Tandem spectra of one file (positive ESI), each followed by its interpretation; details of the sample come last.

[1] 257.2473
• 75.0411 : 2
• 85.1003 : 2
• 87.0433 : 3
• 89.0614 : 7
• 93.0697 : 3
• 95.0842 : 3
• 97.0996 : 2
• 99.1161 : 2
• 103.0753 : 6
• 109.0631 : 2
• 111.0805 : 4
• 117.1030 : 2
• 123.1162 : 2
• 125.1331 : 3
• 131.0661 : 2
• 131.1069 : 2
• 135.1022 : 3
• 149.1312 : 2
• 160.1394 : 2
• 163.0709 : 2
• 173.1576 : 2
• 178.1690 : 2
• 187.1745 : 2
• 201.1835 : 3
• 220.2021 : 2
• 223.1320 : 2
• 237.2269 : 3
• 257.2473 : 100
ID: The ion is C16H33O2+. It comes off at 475 s.

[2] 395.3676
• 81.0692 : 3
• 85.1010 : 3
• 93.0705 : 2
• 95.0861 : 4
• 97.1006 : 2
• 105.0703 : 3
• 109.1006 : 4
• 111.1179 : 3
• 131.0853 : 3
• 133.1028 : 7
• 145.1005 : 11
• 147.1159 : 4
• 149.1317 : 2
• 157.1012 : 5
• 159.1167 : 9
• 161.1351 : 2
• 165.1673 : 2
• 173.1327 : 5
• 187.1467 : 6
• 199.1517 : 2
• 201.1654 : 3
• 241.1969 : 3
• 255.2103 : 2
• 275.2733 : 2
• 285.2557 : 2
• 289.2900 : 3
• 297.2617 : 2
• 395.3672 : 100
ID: Ion formula probably C29H47+. Likely class: Steroids and steroid derivatives. It comes off at 528 s.
Fragment ions: m/z 81.0692 C6H9+; m/z 85.1010 C6H13+; m/z 93.0705 C7H9+; m/z 95.0861 C7H11+; m/z 97.1006 C7H13+; m/z 105.0703 C8H9+; m/z 109.1006 C8H13+; m/z 131.0853 C10H11+; m/z 145.1005 C11H13+; m/z 147.1159 C11H15+; m/z 149.1317 C11H17+; m/z 157.1012 C12H13+; m/z 159.1167 C12H15+; m/z 173.1327 C13H17+; m/z 187.1467 C14H19+; m/z 255.2103 C19H27+; m/z 275.2733 C20H35+; m/z 285.2557 C21H33+; m/z 289.2900 C21H37+; m/z 395.3672 C29H47+ precursor
Possible structures (probability): Ikshusterol, CCC(CCC(C)C1CCC2C3C(O)C=C4CC(O)CCC4(C)C3CCC12C)C(C)C as [M+H-2H2O]+ (0.19); Stigmast-4-ene-3,6-diol, CCC(CCC(C)C1CCC2C3CC(O)C4=CC(O)CCC4(C)C3CCC12C)C(C)C as [M+H-2H2O]+ (0.04); CCC(CCC(C)C1CCC2C3C=CC4=CC=CCC4(C)C3CCC12C)C(C)C as [M+H]+ (0.04); something else (0.73)

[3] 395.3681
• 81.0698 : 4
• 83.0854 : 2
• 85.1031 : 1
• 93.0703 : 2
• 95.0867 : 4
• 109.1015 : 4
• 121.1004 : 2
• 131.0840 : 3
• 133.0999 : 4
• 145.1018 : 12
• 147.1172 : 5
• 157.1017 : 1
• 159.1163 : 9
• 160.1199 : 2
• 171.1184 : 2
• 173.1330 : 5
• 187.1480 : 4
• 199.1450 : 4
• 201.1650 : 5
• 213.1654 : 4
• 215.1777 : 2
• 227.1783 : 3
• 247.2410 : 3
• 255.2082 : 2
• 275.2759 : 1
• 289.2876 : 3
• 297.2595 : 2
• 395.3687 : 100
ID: Ion formula probably C29H47+. Likely class: Steroids and steroid derivatives. It comes off at 528 s.
Fragment ions: m/z 81.0698 C6H9+; m/z 83.0854 C6H11+; m/z 93.0703 C7H9+; m/z 109.1015 C8H13+; m/z 121.1004 C9H13+; m/z 131.0840 C10H11+; m/z 133.0999 C10H13+; m/z 145.1018 C11H13+; m/z 147.1172 C11H15+; m/z 157.1017 C12H13+; m/z 159.1163 C12H15+; m/z 173.1330 C13H17+; m/z 187.1480 C14H19+; m/z 215.1777 C16H23+; m/z 227.1783 C17H23+; m/z 247.2410 C18H31+; m/z 255.2082 C19H27+; m/z 289.2876 C21H37+; m/z 395.3687 C29H47+ precursor
Possible structures (probability): Ikshusterol, CCC(CCC(C)C1CCC2C3C(O)C=C4CC(O)CCC4(C)C3CCC12C)C(C)C as [M+H-2H2O]+ (0.19); Stigmast-4-ene-3,6-diol, CCC(CCC(C)C1CCC2C3CC(O)C4=CC(O)CCC4(C)C3CCC12C)C(C)C as [M+H-2H2O]+ (0.04); CCC(CCC(C)C1CCC2C3C=CC4=CC=CCC4(C)C3CCC12C)C(C)C as [M+H]+ (0.04); something else (0.73)

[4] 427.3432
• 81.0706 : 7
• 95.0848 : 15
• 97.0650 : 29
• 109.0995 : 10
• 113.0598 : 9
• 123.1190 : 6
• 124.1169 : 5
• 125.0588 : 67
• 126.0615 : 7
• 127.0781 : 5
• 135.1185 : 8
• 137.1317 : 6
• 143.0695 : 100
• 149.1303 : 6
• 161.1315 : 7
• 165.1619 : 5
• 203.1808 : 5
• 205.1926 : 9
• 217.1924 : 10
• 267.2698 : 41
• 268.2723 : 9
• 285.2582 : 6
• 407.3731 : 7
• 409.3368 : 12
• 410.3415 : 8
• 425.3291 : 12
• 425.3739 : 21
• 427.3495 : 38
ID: Ion formula probably C25H47O5+. A better scan would help confirm this. It comes off at 514 s.
Fragment ions: m/z 81.0706 C6H9+; m/z 95.0848 C7H11+; m/z 97.0650 C6H9O+; m/z 113.0598 C6H9O2+; m/z 125.0588 C7H9O2+; m/z 137.1317 C10H17+; m/z 143.0695 C7H11O3+; m/z 161.1315 C12H17+

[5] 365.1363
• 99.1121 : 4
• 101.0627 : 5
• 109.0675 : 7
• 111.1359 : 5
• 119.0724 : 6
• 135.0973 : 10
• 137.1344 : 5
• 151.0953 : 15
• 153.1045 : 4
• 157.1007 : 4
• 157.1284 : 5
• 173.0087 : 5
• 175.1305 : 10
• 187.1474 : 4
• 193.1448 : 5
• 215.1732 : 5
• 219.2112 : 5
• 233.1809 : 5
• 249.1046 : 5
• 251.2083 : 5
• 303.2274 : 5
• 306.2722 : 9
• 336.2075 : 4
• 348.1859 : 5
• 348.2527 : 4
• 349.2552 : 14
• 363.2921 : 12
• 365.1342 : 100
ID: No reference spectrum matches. Formula: undetermined. Small ions: 173.0087 C6H5O6+, 157.1007 C12H13+. It comes off at 441 s.

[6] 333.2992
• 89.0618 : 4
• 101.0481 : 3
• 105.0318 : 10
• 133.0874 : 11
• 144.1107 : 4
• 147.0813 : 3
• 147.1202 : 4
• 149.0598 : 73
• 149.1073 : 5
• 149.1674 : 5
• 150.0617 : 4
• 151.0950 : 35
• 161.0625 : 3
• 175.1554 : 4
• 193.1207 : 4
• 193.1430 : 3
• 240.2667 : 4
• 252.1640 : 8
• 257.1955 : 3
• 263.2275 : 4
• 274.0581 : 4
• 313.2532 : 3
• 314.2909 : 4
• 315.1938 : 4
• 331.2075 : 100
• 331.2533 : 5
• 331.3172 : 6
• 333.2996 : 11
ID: Ion formula probably C19H41O4+. A better scan would help confirm this. It comes off at 439 s.

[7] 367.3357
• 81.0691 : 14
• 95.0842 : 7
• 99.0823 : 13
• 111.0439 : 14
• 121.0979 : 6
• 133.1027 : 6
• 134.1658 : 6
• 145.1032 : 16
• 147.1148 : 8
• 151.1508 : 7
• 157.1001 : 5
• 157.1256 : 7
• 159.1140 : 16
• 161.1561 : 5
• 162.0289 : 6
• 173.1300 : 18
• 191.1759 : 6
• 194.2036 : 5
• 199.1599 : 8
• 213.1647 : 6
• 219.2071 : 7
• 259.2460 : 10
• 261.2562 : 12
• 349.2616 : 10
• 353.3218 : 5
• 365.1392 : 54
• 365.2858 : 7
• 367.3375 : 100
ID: The ion is C27H43+. A better scan would help confirm this. It comes off at 498 s.

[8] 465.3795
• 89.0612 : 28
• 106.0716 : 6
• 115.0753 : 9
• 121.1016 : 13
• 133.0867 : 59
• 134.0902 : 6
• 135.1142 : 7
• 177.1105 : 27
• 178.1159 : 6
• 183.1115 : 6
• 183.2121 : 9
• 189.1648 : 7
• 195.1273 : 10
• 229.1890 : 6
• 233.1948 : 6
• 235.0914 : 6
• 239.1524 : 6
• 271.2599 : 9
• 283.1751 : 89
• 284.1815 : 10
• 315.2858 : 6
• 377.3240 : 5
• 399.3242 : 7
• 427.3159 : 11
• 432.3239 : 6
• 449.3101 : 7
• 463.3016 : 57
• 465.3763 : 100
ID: Ion formula probably C25H53O7+. It comes off at 428 s.
Fragment ions: m/z 115.0753 C6H11O2+; m/z 121.1016 C9H13+; m/z 189.1648 C14H21+; m/z 283.1751 C12H27O7+; m/z 377.3240 C21H45O5+; m/z 465.3763 C25H53O7+ precursor
Possible structures for C25H52O7 [M+H]+ (probability): CCCCCCCCCCCCCOCCOCCOCCOCCOCCOCCO (0.29); CCCCCCCC(CCCCC)OCCOCCOCCOCCOCCOCCO (0.06); CC(C)CCCCCCCCCCOCCOCCOCCOCCOCCOCCO (0.05); CCCCCCCCC(CCCC)OCCOCCOCCOCCOCCOCCO (0.05); something else (0.55)

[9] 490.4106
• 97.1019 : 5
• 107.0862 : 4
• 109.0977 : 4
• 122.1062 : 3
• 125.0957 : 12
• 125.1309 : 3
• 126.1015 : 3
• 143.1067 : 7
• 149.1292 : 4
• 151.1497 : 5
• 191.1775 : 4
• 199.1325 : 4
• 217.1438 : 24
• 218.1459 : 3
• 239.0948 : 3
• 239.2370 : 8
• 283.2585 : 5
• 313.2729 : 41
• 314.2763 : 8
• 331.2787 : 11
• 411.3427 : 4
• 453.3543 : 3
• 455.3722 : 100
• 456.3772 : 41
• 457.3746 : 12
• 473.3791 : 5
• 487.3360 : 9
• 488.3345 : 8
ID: Ion formula probably C27H56NO6+. It comes off at 491 s.
Fragment ions: m/z 97.1019 C7H13+; m/z 107.0862 C8H11+; m/z 125.0957 C8H13O+; m/z 143.1067 C8H15O2+; m/z 217.1438 C11H21O4+; m/z 239.2370 C16H31O+; m/z 313.2729 C19H37O3+; m/z 455.3722 C27H51O5+; m/z 473.3791 C27H53O6+

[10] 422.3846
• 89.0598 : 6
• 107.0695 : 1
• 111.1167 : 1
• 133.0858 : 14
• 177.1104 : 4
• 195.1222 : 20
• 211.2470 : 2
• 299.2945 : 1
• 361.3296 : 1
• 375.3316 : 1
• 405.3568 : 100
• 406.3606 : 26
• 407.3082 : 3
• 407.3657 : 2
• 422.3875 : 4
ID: Tentatively 2-[2-[2-(2-pentadecoxyethoxy)ethoxy]ethoxy]ethanol, CCCCCCCCCCCCCCCOCCOCCOCCOCCO or a related isomer (C23H48O5, [M+NH4]+). It comes off at 477 s.
Fragment ions: m/z 195.1222 C8H19O5+; m/z 405.3568 C23H49O5+; m/z 422.3875 C23H52NO5+ precursor
Possible structures for C23H48O5 [M+NH4]+ (probability): 2-[2-[2-(2-pentadecoxyethoxy)ethoxy]ethoxy]ethanol, CCCCCCCCCCCCCCCOCCOCCOCCOCCO (0.65); something else (0.35)

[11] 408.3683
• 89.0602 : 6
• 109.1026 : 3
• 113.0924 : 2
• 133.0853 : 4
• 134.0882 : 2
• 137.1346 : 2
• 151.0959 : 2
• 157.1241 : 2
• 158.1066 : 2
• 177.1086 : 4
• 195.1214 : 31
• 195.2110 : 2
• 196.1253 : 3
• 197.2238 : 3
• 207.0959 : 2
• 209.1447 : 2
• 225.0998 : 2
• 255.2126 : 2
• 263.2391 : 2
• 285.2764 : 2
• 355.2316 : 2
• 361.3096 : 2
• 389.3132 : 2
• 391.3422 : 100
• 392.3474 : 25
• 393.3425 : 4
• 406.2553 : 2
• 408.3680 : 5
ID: Tentatively 2-[2-[2-(2-tetradecoxyethoxy)ethoxy]ethoxy]ethanol, CCCCCCCCCCCCCCOCCOCCOCCOCCO or a related isomer (C22H46O5, [M+NH4]+). Likely class: Organooxygen compounds. It comes off at 459 s.
Fragment ions: m/z 195.1214 C8H19O5+; m/z 391.3422 C22H47O5+; m/z 408.3680 C22H50NO5+ precursor
Possible structures for C22H46O5 [M+NH4]+ (probability): 2-[2-[2-(2-tetradecoxyethoxy)ethoxy]ethoxy]ethanol, CCCCCCCCCCCCCCOCCOCCOCCOCCO (0.60); something else (0.40)

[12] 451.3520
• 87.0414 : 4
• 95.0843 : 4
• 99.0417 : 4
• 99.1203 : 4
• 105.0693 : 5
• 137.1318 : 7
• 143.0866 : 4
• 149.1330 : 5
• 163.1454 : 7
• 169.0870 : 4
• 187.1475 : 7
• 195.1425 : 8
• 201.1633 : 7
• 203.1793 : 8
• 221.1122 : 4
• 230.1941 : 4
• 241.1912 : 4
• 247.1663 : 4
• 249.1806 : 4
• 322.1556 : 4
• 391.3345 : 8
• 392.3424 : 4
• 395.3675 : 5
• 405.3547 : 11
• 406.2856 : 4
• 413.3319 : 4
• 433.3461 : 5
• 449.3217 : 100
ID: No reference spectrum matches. Formula: undetermined. Small ions: 149.1330 C11H17+, 137.1318 C10H17+, 105.0693 C8H9+. It comes off at 504 s.

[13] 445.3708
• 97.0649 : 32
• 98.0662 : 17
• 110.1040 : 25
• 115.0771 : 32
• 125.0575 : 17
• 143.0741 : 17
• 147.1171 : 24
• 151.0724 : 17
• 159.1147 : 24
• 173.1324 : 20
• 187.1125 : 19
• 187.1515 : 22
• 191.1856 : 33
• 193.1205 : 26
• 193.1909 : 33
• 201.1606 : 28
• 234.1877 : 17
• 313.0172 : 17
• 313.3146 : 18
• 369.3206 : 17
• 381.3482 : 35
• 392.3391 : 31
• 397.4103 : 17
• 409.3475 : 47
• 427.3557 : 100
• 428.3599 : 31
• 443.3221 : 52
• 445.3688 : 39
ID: Ion formula probably C29H49O3+. A better scan would help confirm this. Much of the strong signal is not assigned to this ion. It comes off at 522 s.

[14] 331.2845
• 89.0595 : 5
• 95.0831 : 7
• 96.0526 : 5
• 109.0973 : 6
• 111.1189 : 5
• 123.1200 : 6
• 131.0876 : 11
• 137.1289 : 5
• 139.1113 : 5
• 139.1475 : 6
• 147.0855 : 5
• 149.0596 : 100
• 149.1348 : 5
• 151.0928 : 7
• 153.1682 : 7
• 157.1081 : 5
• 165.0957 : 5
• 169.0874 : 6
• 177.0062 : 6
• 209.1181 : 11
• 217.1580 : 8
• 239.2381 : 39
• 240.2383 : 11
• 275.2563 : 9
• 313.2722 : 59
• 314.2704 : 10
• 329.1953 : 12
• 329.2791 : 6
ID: C19H39O4+; most likely C19H38O4 as [M+H]+. No structure assigned. It comes off at 442 s.

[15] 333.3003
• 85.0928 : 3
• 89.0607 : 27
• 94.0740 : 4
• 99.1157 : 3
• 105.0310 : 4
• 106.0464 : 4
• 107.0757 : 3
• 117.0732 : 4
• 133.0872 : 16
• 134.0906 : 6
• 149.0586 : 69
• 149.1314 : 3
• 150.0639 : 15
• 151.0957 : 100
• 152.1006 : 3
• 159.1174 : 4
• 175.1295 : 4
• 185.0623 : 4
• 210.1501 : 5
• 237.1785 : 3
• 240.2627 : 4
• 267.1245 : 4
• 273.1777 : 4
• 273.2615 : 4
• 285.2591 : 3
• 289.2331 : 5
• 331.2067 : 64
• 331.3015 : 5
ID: C19H41O4+; most likely C19H40O4 as [M+H]+. No structure assigned. It comes off at 437 s.

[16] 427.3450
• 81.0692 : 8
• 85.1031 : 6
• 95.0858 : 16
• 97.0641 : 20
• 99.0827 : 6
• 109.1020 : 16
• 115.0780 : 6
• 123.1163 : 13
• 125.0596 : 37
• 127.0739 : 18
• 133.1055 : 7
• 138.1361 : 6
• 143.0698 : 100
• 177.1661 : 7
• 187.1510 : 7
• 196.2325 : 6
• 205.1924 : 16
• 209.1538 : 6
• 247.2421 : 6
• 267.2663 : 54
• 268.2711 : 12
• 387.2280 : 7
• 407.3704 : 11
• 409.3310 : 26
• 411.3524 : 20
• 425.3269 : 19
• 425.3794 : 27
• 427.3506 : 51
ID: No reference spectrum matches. Formula: undetermined. Small ions: 123.1163 C9H15+, 109.1020 C8H13+, 95.0858 C7H11+, 81.0692 C6H9+. It comes off at 516 s.

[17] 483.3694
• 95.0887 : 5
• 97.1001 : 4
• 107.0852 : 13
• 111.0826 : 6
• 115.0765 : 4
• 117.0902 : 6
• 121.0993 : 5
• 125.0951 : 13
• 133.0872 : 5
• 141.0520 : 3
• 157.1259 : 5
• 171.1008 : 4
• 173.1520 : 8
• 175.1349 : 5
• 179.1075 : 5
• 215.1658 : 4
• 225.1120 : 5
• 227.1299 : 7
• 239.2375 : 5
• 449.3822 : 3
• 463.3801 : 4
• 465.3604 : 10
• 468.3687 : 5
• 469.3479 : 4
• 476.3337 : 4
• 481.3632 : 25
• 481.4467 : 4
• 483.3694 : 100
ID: Ion formula probably C28H51O6+. A better scan would help confirm this. It comes off at 493 s.

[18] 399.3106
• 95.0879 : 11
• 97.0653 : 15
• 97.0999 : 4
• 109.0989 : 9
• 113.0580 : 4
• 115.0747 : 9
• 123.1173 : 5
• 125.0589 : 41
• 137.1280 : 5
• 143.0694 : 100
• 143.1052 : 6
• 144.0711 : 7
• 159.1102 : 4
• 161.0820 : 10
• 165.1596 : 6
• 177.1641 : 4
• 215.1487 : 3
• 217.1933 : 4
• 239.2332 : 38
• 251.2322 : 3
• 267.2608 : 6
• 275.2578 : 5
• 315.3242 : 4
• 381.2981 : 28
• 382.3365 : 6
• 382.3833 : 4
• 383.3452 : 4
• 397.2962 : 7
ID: C23H43O5+; most likely C23H42O5 as [M+H]+. No structure assigned. It comes off at 481 s.
Fragment ions: m/z 97.0653 C6H9O+; m/z 115.0747 C6H11O2+; m/z 123.1173 C9H15+; m/z 125.0589 C7H9O2+; m/z 143.0694 C7H11O3+; m/z 143.1052 C8H15O2+; m/z 275.2578 C16H35O3+; m/z 381.2981 C23H41O4+

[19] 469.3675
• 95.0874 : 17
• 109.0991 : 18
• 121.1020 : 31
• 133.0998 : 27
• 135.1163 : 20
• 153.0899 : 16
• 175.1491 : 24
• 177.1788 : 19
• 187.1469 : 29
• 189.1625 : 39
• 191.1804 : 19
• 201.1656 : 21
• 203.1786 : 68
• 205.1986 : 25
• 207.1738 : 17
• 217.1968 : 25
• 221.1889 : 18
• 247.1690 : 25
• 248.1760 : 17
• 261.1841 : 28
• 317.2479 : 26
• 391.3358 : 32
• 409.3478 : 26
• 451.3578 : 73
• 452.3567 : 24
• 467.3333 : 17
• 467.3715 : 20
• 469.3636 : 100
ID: [M+H]+ of C31H48O3; best candidate, uncertain: methyl betulonate, C=C(C)C1CCC2(C(=O)OC)CCC3(C)C(CCC4C5(C)CCC(=O)C(C)(C)C5CCC43C)C12. Likely class: Prenol lipids. It comes off at 500 s.
Fragment ions: m/z 121.1020 C9H13+; m/z 133.0998 C10H13+; m/z 135.1163 C10H15+; m/z 153.0899 C9H13O2+; m/z 187.1469 C14H19+; m/z 189.1625 C14H21+; m/z 191.1804 C14H23+; m/z 203.1786 C15H23+; m/z 207.1738 C14H23O+; m/z 221.1889 C15H25O+; m/z 247.1690 C16H23O2+; m/z 248.1760 C16H24O2+•; m/z 261.1841 C17H25O2+; m/z 317.2479 C21H33O2+; m/z 391.3358 C29H43+; m/z 409.3478 C29H45O+; m/z 451.3578 C31H47O2+; m/z 469.3636 C31H49O3+ precursor
Possible structures for C31H48O3 [M+H]+ (probability): methyl betulonate, C=C(C)C1CCC2(C(=O)OC)CCC3(C)C(CCC4C5(C)CCC(=O)C(C)(C)C5CCC43C)C12 (0.50); COC(=O)C12C=CC3(C)C(=CCC4C5(C)CCC(O)C(C)(C)C5CCC43C)C1CC(C)(C)CC2 (0.07); COC(=O)C12CCC(C)C(C)=C1C1=CCC3C4(C)CCC(O)C(C)(C)C4CCC3(C)C1(C)CC2 (0.06); COC(=O)C12CCC(C)(C)CC1C1=CCC3C4(C)CC=CC(C)(C)C4CCC3(C)C1(C)CC2O (0.04); something else (0.33)

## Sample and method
Organism listed for the study: Homo sapiens
Mass spectrometer: maXis
Preparation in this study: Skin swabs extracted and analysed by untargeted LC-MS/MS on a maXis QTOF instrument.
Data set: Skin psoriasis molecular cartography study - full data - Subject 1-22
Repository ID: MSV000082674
